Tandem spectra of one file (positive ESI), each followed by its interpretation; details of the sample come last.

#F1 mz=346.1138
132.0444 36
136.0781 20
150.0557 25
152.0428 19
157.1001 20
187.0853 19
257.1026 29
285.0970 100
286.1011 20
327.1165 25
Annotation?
No confident formula. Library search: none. RT = 1.0 min

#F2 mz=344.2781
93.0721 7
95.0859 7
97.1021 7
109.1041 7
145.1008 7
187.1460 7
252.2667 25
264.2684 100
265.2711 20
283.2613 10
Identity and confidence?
Ion formula probably C19H38NO4+. RT = 7.0 min.
Peak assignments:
- 283.2613: C18H35O2+
- 264.2684: C18H34N+
- 252.2667: C17H34N+
- 145.1008: C11H13+
- 95.0859: C7H11+

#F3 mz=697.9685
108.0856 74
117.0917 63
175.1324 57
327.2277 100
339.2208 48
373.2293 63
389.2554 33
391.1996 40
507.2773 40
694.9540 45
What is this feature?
Fragments with one fitting formula: 117.0917 C6H13O2+. No confident formula. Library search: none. RT = 7.9 min

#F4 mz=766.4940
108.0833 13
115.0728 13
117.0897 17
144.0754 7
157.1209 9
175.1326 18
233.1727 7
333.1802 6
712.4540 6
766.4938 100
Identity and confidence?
Fragments with one fitting formula: 144.0754 C5H10N3O2+. No confident formula. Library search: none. RT = 9.5 min

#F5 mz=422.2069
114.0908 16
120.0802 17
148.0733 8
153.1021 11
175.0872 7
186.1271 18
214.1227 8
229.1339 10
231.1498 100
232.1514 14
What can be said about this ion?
Ion formula probably C24H28N3O4+. RT = 5.5 min.
Peak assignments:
- 231.1498: C14H19N2O+
- 229.1339: C14H17N2O+
- 214.1227: C14H16NO+
- 186.1271: C13H16N+
- 175.0872: C10H11N2O+
- 153.1021: C8H13N2O+
- 120.0802: C8H10N+
- 114.0908: C6H12NO+

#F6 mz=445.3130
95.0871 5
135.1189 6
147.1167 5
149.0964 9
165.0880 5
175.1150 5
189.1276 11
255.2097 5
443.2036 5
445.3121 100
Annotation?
Fragments with one fitting formula: 149.0964 C10H13O+, 147.1167 C11H15+. No confident formula. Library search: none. RT = 6.6 min

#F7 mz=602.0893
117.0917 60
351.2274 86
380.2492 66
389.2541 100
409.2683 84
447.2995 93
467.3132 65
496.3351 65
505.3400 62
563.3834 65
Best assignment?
Fragments with one fitting formula: 117.0917 C6H13O2+. No confident formula. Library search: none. RT = 10.2 min

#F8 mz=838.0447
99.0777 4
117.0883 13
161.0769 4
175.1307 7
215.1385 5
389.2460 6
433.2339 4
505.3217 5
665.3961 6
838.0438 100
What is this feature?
No confident formula. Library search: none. RT = 9.2 min

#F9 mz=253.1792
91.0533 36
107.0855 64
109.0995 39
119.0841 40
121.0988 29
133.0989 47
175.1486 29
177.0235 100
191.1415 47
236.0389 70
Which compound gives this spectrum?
Fragments with one fitting formula: 107.0855 C8H11+. No confident formula. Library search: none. RT = 2.9 min

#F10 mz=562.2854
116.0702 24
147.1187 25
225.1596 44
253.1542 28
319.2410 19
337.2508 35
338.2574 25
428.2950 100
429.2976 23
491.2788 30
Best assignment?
Fragments with one fitting formula: 116.0702 C5H10NO2+. No confident formula. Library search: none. RT = 4.8 min

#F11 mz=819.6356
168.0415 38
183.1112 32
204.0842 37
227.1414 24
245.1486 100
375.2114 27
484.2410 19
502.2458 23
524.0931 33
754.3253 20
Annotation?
No confident formula. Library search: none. RT = 2.8 min

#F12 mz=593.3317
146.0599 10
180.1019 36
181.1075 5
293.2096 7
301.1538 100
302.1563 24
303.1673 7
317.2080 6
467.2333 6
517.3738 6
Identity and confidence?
Tentatively Urobilinogen, CCC1=C(C)C(Cc2[nH]c(Cc3[nH]c(CC4NC(=O)C(C)=C4CC)c(C)c3CCC(=O)O)c(CCC(=O)O)c2C)NC1=O (C33H44N4O6, [M+H]+). RT = 6.8 min.
Peak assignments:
- 467.2333: C30H31N2O3+
- 317.2080: C15H29N2O5+
- 301.1538: C17H21N2O3+
- 293.2096: C18H29O3+
- 180.1019: C10H14NO2+
- 146.0599: C9H8NO+
Possible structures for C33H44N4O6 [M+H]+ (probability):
- Urobilinogen, CCC1=C(C)C(Cc2[nH]c(Cc3[nH]c(CC4NC(=O)C(C)=C4CC)c(C)c3CCC(=O)O)c(CCC(=O)O)c2C)NC1=O (0.56)
- none of these (0.44)

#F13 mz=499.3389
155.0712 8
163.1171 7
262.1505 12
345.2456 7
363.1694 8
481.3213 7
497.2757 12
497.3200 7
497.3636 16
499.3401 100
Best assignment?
Ion formula probably C24H52O8P+. This spectrum alone may not be enough to confirm it. RT = 8.1 min

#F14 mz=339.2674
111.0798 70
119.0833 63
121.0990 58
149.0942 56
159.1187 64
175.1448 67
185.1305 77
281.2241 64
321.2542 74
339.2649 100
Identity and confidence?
Ion formula probably C24H35O+. Much of the strong signal is not assigned to this ion. RT = 6.1 min

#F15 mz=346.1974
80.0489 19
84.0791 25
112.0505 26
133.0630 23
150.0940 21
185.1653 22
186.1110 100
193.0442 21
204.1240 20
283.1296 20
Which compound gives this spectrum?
Fragments with one fitting formula: 80.0489 C5H6N+. Formula candidates: C15H28N3O6+ (72% of fragment height). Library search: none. RT = 0.7 min

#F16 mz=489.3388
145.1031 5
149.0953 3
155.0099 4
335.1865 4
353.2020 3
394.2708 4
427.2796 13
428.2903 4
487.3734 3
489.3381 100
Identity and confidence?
No confident formula. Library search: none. RT = 6.6 min

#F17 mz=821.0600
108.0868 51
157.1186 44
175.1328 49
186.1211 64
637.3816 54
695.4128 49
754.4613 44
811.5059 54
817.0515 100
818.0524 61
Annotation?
No confident formula. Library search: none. RT = 8.9 min

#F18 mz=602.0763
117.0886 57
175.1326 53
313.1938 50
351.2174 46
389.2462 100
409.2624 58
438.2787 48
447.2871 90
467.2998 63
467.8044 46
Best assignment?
No confident formula. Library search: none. RT = 10.2 min

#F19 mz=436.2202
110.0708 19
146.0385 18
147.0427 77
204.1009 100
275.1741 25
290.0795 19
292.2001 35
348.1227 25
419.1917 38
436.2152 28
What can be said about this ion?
Ion formula probably C25H30N3O4+. A better scan would help confirm this. RT = 3.4 min.
Peak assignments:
- 348.1227: C21H18NO4+
- 290.0795: C18H12NO3+
- 275.1741: C16H23N2O2+
- 204.1009: C12H14NO2+
- 110.0708: C5H8N3+

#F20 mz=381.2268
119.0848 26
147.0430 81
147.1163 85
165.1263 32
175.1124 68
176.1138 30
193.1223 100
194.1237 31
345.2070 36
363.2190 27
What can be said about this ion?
Neutral losses: 2 H2O to 345.2070. Fragments with one fitting formula: 147.1163 C11H15+, 119.0848 C9H11+. No confident formula. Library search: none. RT = 4.0 min

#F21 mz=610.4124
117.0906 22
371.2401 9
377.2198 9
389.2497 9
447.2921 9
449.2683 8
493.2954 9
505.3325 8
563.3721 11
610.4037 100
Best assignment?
No confident formula. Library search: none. RT = 9.4 min

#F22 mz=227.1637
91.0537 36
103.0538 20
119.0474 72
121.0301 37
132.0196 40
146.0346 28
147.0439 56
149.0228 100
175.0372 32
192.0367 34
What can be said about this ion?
No confident formula. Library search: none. RT = 3.2 min

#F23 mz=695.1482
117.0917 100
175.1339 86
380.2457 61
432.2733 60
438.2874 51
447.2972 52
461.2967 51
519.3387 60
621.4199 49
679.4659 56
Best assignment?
Fragments with one fitting formula: 117.0917 C6H13O2+. No confident formula. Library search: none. RT = 10.1 min

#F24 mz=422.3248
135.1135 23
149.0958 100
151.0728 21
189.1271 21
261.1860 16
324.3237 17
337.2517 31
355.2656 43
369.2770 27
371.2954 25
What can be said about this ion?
Ion formula probably C25H44NO4+. RT = 7.1 min

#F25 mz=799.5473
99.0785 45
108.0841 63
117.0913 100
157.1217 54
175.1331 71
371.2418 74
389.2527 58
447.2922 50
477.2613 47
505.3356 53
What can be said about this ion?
Fragments with one fitting formula: 117.0913 C6H13O2+. No confident formula. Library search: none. RT = 8.9 min

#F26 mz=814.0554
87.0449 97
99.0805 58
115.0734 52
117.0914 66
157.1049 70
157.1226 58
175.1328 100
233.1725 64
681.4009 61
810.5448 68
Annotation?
Fragments with one fitting formula: 157.1226 C9H17O2+, 117.0914 C6H13O2+, 87.0449 C4H7O2+. No confident formula. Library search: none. RT = 8.6 min

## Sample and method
Organism or sample type: Mus musculus
Instrument: maXis
Sample: time: day after treatment: d10; method: C18 reverse phase, positive ESI LC-MS/MS; material: feces; treatment stage: Post-treatment; treatment: drinking water only (control)
